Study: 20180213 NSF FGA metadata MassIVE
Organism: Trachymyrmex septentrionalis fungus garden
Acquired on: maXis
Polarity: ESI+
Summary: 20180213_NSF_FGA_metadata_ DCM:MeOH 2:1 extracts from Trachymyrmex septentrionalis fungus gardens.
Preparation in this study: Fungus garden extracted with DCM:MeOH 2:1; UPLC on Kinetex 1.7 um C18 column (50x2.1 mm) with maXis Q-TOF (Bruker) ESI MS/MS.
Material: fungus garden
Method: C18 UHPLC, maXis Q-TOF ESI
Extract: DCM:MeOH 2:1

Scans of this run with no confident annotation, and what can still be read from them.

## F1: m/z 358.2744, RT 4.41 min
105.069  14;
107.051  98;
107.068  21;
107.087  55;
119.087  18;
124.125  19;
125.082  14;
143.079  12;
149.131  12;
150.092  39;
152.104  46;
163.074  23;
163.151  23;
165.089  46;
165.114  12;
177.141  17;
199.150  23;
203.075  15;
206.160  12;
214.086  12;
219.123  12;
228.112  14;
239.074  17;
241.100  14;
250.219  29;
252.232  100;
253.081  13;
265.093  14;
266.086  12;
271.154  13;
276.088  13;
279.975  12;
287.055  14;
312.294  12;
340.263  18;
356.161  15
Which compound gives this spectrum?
Best ion formula, uncertain: C23H36NO2+. Much of the strong signal is not assigned to this ion.

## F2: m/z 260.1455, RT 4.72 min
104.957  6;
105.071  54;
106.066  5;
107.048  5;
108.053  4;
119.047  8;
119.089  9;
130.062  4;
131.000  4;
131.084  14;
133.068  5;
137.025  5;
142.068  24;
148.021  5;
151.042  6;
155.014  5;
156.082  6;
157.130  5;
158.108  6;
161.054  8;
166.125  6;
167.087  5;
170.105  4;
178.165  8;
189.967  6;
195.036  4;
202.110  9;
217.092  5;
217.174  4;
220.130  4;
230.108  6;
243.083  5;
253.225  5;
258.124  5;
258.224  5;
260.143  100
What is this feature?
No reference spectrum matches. No formula scored well. Low-mass fragments fit 156.082 C11H10N+, 106.066 C7H8N+.

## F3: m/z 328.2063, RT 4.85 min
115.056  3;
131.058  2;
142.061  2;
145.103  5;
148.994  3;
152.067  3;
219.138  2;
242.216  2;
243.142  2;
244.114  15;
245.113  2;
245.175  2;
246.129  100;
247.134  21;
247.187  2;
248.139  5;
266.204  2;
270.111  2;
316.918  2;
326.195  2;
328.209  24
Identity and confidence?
Best ion formula, uncertain: C24H26N+. Confidence 0.57.
Peak formulas, by exact mass: 328.209: C24H26N+ precursor; 246.129: C18H16N+

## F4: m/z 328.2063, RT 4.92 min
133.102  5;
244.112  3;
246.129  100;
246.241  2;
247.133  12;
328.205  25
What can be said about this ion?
Best ion formula, uncertain: C24H26N+. Confidence 0.54.
Peak formulas, by exact mass: 328.205: C24H26N+ precursor; 246.129: C18H16N+; 133.102: C10H13+

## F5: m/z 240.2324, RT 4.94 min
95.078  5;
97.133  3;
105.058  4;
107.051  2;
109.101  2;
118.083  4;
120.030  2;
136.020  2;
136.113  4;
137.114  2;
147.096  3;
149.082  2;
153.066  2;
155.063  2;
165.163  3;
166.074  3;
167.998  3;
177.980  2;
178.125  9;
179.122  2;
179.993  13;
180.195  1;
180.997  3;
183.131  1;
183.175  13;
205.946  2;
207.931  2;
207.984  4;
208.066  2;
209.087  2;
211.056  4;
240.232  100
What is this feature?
Best ion formula, uncertain: C15H30NO+. A better scan would help confirm this.

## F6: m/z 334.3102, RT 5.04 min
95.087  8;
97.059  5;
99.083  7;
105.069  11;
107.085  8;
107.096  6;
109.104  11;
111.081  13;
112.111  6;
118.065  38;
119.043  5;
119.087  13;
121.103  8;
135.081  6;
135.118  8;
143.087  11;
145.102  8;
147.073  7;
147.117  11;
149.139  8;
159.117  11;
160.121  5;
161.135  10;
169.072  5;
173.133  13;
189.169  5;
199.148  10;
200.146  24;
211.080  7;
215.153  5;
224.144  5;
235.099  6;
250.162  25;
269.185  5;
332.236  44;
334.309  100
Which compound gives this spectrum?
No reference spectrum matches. No formula scored well. Low-mass fragments fit 147.117 C11H15+, 135.081 C9H11O+, 118.065 C8H8N+, 112.111 C7H14N+, 111.081 C7H11O+.

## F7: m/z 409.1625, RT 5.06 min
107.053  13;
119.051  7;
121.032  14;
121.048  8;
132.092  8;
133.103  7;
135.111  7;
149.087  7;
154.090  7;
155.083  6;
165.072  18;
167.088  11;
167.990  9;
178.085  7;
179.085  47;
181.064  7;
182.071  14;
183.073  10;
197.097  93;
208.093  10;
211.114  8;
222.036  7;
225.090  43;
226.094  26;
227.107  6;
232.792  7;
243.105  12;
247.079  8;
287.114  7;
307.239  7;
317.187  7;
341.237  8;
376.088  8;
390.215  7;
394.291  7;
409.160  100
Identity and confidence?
Best ion formula, uncertain: C22H26NaO6+. A better scan would help confirm this. Confidence 0.80.
Ranked candidates for C22H26O6 [M+Na]+: Cc1ccc(C2OC3COC(c4ccc(C)cc4)OC3C(C(O)CO)O2)cc1 (0.10); none of these (0.90)
Peak formulas, by exact mass: 409.160: C22H26NaO6+ precursor; 227.107: C15H15O2+; 197.097: C14H13O+; 181.064: C13H9O+; 179.085: C14H11+

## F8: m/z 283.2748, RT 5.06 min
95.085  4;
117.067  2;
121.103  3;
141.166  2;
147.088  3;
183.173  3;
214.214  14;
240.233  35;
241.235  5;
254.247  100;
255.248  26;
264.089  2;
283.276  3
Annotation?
Ion C17H35N2O+, likely [M+H]+ of C17H34N2O; structure open. A better scan would help confirm this. Confidence 0.76.
Ranked candidates for C17H34N2O [M+H]+: 1-(1,4-diazepan-1-yl)dodecan-1-one, CCCCCCCCCCCC(=O)N1CCCNCC1 (0.16); N-methyl-N-pyrrolidin-3-yldodecanamide, CCCCCCCCCCCC(=O)N(C)C1CCNC1 (0.03); none of these (0.81)
Peak formulas, by exact mass: 283.276: C17H35N2O+ precursor; 254.247: C16H32NO+; 240.233: C15H30NO+; 214.214: C13H28NO+; 95.085: C7H11+

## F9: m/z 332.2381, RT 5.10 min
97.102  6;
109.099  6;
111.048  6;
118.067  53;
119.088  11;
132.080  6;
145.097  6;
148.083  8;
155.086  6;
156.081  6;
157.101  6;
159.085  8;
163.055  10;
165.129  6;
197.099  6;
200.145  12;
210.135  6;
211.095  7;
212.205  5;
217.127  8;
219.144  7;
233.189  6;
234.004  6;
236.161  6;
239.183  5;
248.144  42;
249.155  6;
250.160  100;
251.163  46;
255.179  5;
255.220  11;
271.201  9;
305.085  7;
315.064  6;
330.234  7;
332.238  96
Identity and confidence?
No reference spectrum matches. No formula scored well. Low-mass fragments fit 157.101 C12H13+, 156.081 C11H10N+, 155.086 C12H11+, 97.102 C7H13+.

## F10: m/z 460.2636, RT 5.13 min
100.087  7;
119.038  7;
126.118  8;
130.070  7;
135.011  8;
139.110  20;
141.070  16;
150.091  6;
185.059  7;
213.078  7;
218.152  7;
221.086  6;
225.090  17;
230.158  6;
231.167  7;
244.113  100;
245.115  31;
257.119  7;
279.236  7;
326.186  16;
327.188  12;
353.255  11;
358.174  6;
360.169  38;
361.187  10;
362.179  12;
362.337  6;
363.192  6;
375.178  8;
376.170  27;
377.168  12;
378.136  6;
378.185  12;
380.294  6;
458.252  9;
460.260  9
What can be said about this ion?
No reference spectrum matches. No formula scored well. Low-mass fragments fit 141.070 C11H9+.

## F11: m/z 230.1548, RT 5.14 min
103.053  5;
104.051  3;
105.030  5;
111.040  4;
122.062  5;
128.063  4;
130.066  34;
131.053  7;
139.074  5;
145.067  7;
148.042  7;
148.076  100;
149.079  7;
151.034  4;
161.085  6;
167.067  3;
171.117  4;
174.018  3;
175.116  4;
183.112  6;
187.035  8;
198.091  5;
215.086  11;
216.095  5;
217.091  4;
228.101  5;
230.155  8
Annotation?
Best ion formula, uncertain: C15H20NO+. Confidence 0.59.
Peak formulas, by exact mass: 230.155: C15H20NO+ precursor; 171.117: C13H15+; 148.076: C9H10NO+; 130.066: C9H8N+; 103.053: C8H7+

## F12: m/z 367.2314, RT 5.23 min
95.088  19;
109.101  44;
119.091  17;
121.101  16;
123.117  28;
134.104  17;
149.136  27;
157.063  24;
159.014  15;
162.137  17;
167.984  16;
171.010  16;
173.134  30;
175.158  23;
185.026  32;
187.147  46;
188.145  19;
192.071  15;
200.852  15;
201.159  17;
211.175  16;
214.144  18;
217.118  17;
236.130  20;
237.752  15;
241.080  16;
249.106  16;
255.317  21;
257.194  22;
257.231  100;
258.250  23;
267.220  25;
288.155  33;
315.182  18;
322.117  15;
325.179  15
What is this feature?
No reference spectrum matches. No formula scored well. Low-mass fragments fit 123.117 C9H15+, 121.101 C9H13+, 109.101 C8H13+.

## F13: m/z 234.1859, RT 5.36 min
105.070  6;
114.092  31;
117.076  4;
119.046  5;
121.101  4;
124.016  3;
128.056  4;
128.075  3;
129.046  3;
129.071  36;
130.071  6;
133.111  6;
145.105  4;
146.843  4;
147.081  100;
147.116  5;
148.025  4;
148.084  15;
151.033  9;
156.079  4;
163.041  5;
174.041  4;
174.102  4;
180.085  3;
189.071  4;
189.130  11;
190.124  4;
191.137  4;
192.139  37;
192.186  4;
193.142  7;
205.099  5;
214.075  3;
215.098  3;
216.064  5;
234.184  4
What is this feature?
Ion C15H24NO+, likely [M+H]+ of C15H23NO; structure open. Confidence 0.81.
Peak formulas, by exact mass: 234.184: C15H24NO+ precursor; 192.139: C12H18NO+; 147.116: C11H15+; 147.081: C10H11O+; 121.101: C9H13+; 114.092: C6H12NO+; 105.070: C8H9+

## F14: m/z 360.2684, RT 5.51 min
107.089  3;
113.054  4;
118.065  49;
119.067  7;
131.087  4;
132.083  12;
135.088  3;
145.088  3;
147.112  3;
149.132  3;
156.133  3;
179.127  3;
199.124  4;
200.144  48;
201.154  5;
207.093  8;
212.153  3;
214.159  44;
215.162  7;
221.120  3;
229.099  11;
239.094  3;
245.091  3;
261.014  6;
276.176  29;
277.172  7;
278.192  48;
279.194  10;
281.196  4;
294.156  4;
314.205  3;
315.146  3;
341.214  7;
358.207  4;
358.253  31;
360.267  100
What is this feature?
Ion C26H34N+, likely [M+H]+ of C26H33N; structure open. Confidence 0.71.
Peak formulas, by exact mass: 360.267: C26H34N+ precursor; 278.192: C20H24N+; 276.176: C20H22N+; 214.159: C15H20N+; 200.144: C14H18N+; 149.132: C11H17+; 118.065: C8H8N+

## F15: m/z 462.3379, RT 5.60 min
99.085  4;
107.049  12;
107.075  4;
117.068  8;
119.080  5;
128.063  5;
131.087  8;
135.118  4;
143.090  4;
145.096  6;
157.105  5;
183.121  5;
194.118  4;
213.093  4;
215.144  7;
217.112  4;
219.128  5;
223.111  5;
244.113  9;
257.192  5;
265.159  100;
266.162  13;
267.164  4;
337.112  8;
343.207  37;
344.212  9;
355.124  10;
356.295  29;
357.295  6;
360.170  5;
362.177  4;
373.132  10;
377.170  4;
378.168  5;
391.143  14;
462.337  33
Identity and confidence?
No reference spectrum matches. No formula scored well. Low-mass fragments fit 145.096 C6H13N2O2+, 119.080 C4H11N2O2+.

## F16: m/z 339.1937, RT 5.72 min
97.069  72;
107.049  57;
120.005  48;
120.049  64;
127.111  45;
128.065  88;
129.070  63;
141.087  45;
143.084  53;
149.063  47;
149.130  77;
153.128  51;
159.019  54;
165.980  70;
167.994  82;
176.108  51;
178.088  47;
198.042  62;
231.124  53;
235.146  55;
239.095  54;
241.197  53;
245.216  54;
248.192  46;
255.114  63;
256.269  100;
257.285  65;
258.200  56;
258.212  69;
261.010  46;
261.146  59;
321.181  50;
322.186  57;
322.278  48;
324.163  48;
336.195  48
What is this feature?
Ion formula C20H28NaO3+; adduct and structure open. Another ion of the same compound would help confirm this.
